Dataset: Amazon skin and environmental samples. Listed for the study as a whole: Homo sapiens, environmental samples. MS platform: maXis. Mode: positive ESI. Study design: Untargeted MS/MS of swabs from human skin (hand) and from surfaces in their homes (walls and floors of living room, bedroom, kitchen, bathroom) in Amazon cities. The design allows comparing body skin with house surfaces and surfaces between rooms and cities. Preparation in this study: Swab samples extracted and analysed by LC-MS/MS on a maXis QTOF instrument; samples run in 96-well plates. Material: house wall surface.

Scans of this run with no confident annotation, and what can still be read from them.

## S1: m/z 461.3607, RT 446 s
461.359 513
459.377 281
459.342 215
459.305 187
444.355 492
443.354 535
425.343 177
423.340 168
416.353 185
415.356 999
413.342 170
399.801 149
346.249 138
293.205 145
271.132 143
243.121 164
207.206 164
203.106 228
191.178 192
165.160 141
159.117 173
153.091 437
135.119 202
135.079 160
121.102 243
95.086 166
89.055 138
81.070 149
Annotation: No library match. No confident formula. Mass differences fit CH2O2 to 415.356. Small ions: 159.117 C12H15+, 121.102 C9H13+, 95.086 C7H11+, 81.070 C6H9+.

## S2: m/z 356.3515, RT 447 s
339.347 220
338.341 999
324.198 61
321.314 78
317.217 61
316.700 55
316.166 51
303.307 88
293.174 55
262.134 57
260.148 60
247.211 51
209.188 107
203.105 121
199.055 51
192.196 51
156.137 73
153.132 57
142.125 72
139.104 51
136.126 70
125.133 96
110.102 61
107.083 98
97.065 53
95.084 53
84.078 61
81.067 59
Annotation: C22H46NO2+; most likely C22H45NO2 as [M+H]+. No structure assigned.
Assigned peaks: 338.341 C22H44NO+ loss of H2O; 321.314 C22H41O+ loss of H2O + NH3; 156.137 C9H18NO+; 125.133 C9H17+; 97.065 C6H9O+

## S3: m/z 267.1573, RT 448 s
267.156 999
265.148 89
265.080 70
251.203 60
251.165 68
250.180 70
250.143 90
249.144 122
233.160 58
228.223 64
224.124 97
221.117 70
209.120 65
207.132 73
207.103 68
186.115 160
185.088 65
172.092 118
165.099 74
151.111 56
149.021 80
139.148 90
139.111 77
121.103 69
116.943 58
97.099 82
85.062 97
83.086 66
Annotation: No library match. No confident formula. Small ions: 139.148 C10H19+, 83.086 C6H11+.

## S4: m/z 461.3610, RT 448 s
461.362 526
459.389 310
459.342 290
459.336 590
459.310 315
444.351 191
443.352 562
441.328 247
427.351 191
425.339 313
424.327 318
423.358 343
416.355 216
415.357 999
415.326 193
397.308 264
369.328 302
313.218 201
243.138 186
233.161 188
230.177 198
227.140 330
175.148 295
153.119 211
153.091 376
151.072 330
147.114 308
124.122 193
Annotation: Ion formula probably C29H49O4+. This scan alone may not settle the call. Much of the strong signal is not assigned to this ion.

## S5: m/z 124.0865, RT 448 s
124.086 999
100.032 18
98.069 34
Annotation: Ion formula probably C6H10N3+. This scan alone may not settle the call.

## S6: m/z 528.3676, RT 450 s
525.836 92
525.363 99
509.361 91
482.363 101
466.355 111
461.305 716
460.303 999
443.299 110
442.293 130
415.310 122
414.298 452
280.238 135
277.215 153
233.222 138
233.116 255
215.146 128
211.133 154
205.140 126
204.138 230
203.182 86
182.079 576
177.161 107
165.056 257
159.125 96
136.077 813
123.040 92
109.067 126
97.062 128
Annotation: Ion formula probably C32H50NO5+. This scan alone may not settle the call.
Assigned peaks: 482.363 C31H48NO3+ loss of CH2O2; 461.305 C31H41O3+ loss of CH9NO2; 460.303 C27H42NO5+ loss of C5H8; 442.293 C27H40NO4+ loss of C5H10O; 415.310 C26H41NO3+•; 414.298 C26H40NO3+ loss of C6H10O2; 277.215 C18H29O2+; 233.116 C14H17O3+; 211.133 C12H19O3+; 204.138 C13H18NO+; 165.056 C9H9O3+

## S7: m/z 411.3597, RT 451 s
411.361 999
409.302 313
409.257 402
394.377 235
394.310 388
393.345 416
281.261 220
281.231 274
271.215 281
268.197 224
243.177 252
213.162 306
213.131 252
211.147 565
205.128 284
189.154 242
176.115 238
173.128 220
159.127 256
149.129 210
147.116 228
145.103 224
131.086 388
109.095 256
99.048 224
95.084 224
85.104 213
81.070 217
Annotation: Ion formula probably C29H47O+. This scan alone may not settle the call. Much of the strong signal is not assigned to this ion.

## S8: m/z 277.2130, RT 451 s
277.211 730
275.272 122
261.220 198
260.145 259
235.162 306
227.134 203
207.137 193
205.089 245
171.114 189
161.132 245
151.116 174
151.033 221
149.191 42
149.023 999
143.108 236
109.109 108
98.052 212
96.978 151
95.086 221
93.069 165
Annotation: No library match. No confident formula. Small ions: 95.086 C7H11+.

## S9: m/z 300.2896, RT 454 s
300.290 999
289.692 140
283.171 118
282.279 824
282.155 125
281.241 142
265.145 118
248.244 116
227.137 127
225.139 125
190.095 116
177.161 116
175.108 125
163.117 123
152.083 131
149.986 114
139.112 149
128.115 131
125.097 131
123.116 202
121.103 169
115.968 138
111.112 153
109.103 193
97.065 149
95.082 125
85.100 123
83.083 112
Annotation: Composition C18H38NO2+; not identified further.

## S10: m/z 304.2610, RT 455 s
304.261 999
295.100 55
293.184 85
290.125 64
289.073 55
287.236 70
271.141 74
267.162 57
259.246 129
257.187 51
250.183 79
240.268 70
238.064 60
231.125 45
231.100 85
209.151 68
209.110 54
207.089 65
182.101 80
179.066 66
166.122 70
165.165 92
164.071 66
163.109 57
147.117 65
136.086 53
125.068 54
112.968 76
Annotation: Composition C18H35NNaO+; not identified further. This ion alone may not settle the call.

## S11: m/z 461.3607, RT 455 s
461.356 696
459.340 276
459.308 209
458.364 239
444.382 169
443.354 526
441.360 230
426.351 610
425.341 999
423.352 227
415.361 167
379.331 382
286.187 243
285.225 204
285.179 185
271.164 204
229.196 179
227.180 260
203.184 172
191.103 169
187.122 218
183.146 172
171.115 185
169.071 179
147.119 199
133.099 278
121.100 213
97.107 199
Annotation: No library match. No confident formula. Mass differences fit 2 H2O to 425.341.

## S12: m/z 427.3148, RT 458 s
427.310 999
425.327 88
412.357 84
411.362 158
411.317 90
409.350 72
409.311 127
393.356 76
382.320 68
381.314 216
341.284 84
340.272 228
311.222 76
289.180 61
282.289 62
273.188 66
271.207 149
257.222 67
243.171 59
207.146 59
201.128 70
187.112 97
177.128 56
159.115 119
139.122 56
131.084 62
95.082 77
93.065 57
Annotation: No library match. No confident formula. Small ions: 139.122 C8H15N2+.

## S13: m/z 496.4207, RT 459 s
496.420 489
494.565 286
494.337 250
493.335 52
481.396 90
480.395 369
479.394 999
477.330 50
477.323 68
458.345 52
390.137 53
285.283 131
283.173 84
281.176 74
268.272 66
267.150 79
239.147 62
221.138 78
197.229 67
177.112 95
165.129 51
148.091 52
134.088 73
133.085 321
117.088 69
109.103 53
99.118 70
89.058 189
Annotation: Ion formula probably C26H58NO7+. This scan alone may not settle the call.

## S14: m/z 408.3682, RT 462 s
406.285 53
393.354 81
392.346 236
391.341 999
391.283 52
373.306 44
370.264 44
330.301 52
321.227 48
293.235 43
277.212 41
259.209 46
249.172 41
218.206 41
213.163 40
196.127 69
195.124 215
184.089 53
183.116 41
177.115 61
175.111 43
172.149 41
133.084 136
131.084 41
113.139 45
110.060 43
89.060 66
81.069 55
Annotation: Ion formula probably C22H50NO5+.
Possible structures for C22H46O5 [M+NH4]+ (probability): 38% 2-[2-[2-(2-tetradecoxyethoxy)ethoxy]ethoxy]ethanol, CCCCCCCCCCCCCCOCCOCCOCCOCCO; 62% not listed
Assigned peaks: 391.341 C22H47O5+ loss of NH3; 330.301 C19H40NO3+ loss of C3H10O2; 195.124 C8H19O5+

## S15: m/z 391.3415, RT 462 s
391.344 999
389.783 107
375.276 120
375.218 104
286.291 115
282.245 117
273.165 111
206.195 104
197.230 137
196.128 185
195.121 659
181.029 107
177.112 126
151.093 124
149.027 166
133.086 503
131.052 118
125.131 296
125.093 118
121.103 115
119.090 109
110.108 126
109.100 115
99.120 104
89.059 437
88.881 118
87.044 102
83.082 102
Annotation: C22H47O5+; most likely C22H46O5 as [M+H]+. No structure assigned.

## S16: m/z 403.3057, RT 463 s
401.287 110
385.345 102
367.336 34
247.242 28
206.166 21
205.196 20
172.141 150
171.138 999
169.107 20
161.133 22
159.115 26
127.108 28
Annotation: [M+H]+ of C22H42O6; a weak lead is Triethylene glycol bis(2-ethylhexanoate), CCCCC(CC)C(=O)OCCOCCOCCOC(=O)C(CC)CCCC or something close to it.
Possible structures for C22H42O6 [M+H]+ (probability): 48% Triethylene glycol bis(2-ethylhexanoate), CCCCC(CC)C(=O)OCCOCCOCCOC(=O)C(CC)CCCC; 5% CCCCC(CC)C(=O)OC(C)OCCOC(C)OC(=O)C(CC)CCCC; 3% CCCC(CCC)C(=O)OCCOCCOCCOC(=O)C(CCC)CCC (in silico); 44% not listed
Assigned peaks: 171.138 C10H19O2+

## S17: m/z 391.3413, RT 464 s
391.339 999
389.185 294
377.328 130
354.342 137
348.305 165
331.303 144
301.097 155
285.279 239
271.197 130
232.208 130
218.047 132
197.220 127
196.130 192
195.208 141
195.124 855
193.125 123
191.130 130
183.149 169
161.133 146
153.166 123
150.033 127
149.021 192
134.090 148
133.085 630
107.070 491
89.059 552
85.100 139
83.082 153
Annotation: Ion formula probably C22H47O5+. This scan alone may not settle the call.

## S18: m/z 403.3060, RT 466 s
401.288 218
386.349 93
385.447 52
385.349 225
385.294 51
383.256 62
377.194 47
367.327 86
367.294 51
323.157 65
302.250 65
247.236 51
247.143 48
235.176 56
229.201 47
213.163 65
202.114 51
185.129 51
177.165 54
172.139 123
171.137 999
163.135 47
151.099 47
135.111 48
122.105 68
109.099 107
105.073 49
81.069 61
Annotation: C22H43O6+; most likely C22H42O6 as [M+H]+. No structure assigned.

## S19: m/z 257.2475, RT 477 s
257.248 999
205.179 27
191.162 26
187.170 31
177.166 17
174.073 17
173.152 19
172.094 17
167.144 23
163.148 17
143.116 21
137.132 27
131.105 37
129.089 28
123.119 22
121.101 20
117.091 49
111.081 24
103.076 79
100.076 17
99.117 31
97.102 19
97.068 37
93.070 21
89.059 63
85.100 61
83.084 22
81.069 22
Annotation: Composition C16H33O2+; not identified further.
